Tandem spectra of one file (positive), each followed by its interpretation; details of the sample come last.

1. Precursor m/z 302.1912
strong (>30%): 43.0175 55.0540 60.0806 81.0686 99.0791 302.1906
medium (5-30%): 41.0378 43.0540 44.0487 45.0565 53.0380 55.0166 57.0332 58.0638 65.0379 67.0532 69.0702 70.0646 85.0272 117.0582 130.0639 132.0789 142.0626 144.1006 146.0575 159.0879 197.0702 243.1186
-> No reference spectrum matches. Candidate ion formulas, none certain: C15H28NO5+ (97% of fragment height). Losses from the precursor: C3H9N to 243.1186. Low-mass fragments fit 70.0646 C4H8N+, 69.0702 C5H9+, 60.0806 C3H10N+, 58.0638 C3H8N+, 57.0332 C3H5O+, 55.0540 C4H7+, 55.0166 C3H3O+, 44.0487 C2H6N+, 43.0540 C3H7+, 43.0175 C2H3O+, 41.0378 C3H5+. Commonly read as 70.0646 (proline immonium), though other structures fit. Eluted at 402 s. Energy setting: 20.

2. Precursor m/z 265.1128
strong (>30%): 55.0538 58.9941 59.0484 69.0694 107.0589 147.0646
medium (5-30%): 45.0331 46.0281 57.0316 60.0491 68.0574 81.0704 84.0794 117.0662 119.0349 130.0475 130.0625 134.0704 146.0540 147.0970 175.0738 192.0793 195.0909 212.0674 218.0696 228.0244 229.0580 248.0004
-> Ion formula probably C11H18N2NaO4+. Another ion of the same compound would help confirm this. Estimated probability 0.85. Eluted at 402 s. Energy setting: 20.
Peak formulas, by exact mass: m/z 45.0331 C2H5O+; m/z 46.0281 CH4NO+; m/z 55.0538 C4H7+; m/z 57.0316 C3H5O+; m/z 59.0484 C3H7O+; m/z 69.0694 C5H9+; m/z 81.0704 C6H9+; m/z 84.0794 C5H10N+; m/z 119.0349 C4H7O4+; m/z 130.0625 C7H9NNa+; m/z 147.0646 C6H11O4+

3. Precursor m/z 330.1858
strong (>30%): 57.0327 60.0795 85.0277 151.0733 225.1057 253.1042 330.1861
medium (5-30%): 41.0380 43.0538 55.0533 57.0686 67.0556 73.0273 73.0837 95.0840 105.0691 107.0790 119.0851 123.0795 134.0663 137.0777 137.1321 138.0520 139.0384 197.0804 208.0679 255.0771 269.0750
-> Ion formula probably C16H28NO6+. This scan alone may not settle the call. Estimated probability 0.78. Eluted at 402 s. Energy setting: 20.
Peak formulas, by exact mass: m/z 41.0380 C3H5+; m/z 43.0538 C3H7+; m/z 55.0533 C4H7+; m/z 57.0327 C3H5O+; m/z 57.0686 C4H9+; m/z 60.0795 C3H10N+; m/z 67.0556 C5H7+; m/z 73.0273 C3H5O2+; m/z 85.0277 C4H5O2+; m/z 95.0840 C7H11+; m/z 105.0691 C8H9+; m/z 119.0851 C9H11+; m/z 123.0795 C8H11O+; m/z 137.1321 C10H17+; m/z 139.0384 C7H7O3+; m/z 151.0733 C9H11O2+; m/z 197.0804 C10H13O4+; m/z 253.1042 C13H17O5+ loss of C3H11NO; m/z 330.1861 C16H28NO6+ (precursor)

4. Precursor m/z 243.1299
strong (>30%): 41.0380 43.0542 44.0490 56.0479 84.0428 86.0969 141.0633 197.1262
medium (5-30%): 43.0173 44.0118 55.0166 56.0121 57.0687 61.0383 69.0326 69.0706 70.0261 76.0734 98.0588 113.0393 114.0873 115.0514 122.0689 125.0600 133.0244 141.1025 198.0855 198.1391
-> Ion C11H19N2O4+, likely [M+H]+ of C11H18N2O4; structure open. Likely class: Carboxylic acids and derivatives. This scan alone may not settle the call. Estimated probability 0.89. Eluted at 403 s. Energy setting: 20.
Peak formulas, by exact mass: m/z 41.0380 C3H5+; m/z 43.0173 C2H3O+; m/z 43.0542 C3H7+; m/z 44.0118 CH2NO+; m/z 44.0490 C2H6N+; m/z 55.0166 C3H3O+; m/z 56.0121 C2H2NO+; m/z 56.0479 C3H6N+; m/z 57.0687 C4H9+; m/z 69.0326 C4H5O+; m/z 69.0706 C5H9+; m/z 76.0734 C3H10NO+; m/z 84.0428 C4H6NO+; m/z 86.0969 C5H12N+; m/z 98.0588 C5H8NO+; m/z 113.0393 C9H5+; m/z 115.0514 C4H7N2O2+; m/z 125.0600 C7H9O2+; m/z 133.0244 C3H5N2O4+; m/z 141.0633 C6H9N2O2+; m/z 141.1025 C7H13N2O+; m/z 197.1262 C10H17N2O2+ loss of CH2O2

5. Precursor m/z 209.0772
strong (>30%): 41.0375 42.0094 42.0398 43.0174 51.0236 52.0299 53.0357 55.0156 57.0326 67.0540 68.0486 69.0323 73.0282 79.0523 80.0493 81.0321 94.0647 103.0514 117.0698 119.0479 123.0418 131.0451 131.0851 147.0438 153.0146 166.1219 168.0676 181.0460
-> Ion formula C11H13O4+; adduct and structure open. This scan alone may not settle the call. Estimated probability 0.96. Eluted at 403 s. Energy setting: 20.
Peak formulas, by exact mass: m/z 41.0375 C3H5+; m/z 43.0174 C2H3O+; m/z 51.0236 C4H3+; m/z 57.0326 C3H5O+; m/z 67.0540 C5H7+; m/z 69.0323 C4H5O+; m/z 73.0282 C3H5O2+; m/z 79.0523 C6H7+; m/z 81.0321 C5H5O+; m/z 117.0698 C9H9+ loss of C2H4O4; m/z 119.0479 C8H7O+ loss of C3H6O3; m/z 123.0418 C7H7O2+ loss of C4H6O2; m/z 131.0851 C10H11+ loss of CH2O4; m/z 147.0438 C9H7O2+ loss of C2H6O2

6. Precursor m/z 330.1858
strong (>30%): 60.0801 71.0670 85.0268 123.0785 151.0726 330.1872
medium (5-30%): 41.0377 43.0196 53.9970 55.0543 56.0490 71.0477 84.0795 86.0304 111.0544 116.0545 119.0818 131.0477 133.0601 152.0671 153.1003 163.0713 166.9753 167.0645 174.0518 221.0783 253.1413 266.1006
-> Ion formula probably C16H28NO6+. This scan alone may not settle the call. Estimated probability 0.78. Eluted at 403 s. Energy setting: 20.
Peak formulas, by exact mass: m/z 41.0377 C3H5+; m/z 53.9970 C2NO+; m/z 55.0543 C4H7+; m/z 56.0490 C3H6N+; m/z 60.0801 C3H10N+; m/z 71.0477 C4H7O+; m/z 84.0795 C5H10N+; m/z 85.0268 C4H5O2+; m/z 123.0785 C8H11O+; m/z 131.0477 C9H7O+; m/z 253.1413 C14H21O4+ loss of C2H7NO2; m/z 330.1872 C16H28NO6+ (precursor)

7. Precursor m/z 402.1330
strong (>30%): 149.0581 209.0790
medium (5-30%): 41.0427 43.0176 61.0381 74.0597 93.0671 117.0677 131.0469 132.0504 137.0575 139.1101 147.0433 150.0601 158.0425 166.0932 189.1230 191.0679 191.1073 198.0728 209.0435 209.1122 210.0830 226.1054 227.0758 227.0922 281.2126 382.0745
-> Ion formula probably C17H24NO10+. This scan alone may not settle the call. Estimated probability 0.74. Eluted at 403 s. Energy setting: 20.
Peak formulas, by exact mass: m/z 43.0176 C2H3O+; m/z 117.0677 C9H9+; m/z 131.0469 C9H7O+; m/z 137.0575 C8H9O2+; m/z 139.1101 C9H15O+; m/z 147.0433 C9H7O2+; m/z 149.0581 C9H9O2+; m/z 158.0425 C6H8NO4+; m/z 191.0679 C11H11O3+; m/z 191.1073 C12H15O2+; m/z 209.0435 C10H9O5+; m/z 209.0790 C11H13O4+; m/z 226.1054 C11H16NO4+; m/z 227.0758 C7H15O8+; m/z 227.0922 C11H15O5+

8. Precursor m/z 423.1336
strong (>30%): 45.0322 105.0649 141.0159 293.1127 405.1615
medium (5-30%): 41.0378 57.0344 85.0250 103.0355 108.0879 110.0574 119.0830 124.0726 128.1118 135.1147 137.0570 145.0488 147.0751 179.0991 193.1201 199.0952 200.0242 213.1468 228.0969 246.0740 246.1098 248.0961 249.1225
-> Ion formula probably C19H23N2O9+. Another ion of the same compound would help confirm this. Estimated probability 0.54. Eluted at 403 s. Energy setting: 20.
Peak formulas, by exact mass: m/z 41.0378 C3H5+; m/z 45.0322 C2H5O+; m/z 57.0344 C3H5O+; m/z 105.0649 C3H9N2O2+; m/z 119.0830 C9H11+; m/z 135.1147 C10H15+; m/z 141.0159 C6H5O4+; m/z 145.0488 C6H9O4+; m/z 147.0751 C5H11N2O3+; m/z 193.1201 C12H17O2+; m/z 199.0952 C10H15O4+; m/z 246.0740 C13H12NO4+; m/z 246.1098 C14H16NO3+; m/z 249.1225 C13H17N2O3+; m/z 293.1127 C14H17N2O5+

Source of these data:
Species: Homo sapiens
Acquired on: Bruker TIMS tof MS
Preparation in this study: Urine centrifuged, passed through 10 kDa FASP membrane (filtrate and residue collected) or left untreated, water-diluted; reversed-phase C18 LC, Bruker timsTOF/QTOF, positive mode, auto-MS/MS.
Material: urine
Extract: untreated raw urine
Sample metadata: factor: Metabolite peak Area; chromatography: Reversed phase; Bruker Intensity Solo 1.8 C18-2 (2.1 × 100 mm 1.8 μm 90 Å); sample source: Urine
Study: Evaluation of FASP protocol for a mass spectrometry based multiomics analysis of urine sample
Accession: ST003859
